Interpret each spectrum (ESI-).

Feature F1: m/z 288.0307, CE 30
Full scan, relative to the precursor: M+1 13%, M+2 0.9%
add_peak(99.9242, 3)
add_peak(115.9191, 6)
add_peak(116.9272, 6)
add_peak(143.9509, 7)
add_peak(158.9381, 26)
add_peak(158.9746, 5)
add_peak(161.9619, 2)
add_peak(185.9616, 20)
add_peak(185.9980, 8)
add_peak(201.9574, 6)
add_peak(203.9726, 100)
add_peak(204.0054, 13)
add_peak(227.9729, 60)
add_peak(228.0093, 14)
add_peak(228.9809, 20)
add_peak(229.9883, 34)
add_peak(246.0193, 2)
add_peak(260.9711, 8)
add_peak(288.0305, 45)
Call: Likely inorganic or metal-containing ion. Estimated probability 0.80. tR 12.3 min.

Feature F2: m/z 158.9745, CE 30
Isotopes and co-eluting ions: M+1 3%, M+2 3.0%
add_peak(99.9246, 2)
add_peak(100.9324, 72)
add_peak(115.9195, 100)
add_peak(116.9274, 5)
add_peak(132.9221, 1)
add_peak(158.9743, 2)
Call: Likely inorganic or metal-containing ion. Estimated probability 0.80. tR 12.3 min.

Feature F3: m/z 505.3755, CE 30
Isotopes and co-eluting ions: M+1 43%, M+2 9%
add_peak(235.8412, 3)
add_peak(331.2665, 12)
add_peak(445.3544, 100) (C25H49O6-)
add_peak(485.5697, 4)
Call: Best ion formula, uncertain: C27H53O8-. Estimated probability 0.86. tR 12.3 min.

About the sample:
Organism: Homo sapiens
Instrument: Thermo Q Exactive HF hybrid Orbitrap
Study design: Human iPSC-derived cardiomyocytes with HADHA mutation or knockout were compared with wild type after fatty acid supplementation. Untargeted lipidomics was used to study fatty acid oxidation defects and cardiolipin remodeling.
Method: reversed phase C18, negative mode
Mass range: lowmz
Time: 12 days
Genotype: HADHA mutant
Treatment: fatty acid supplementation
Material: iPSC-derived cardiomyocytes
Dataset: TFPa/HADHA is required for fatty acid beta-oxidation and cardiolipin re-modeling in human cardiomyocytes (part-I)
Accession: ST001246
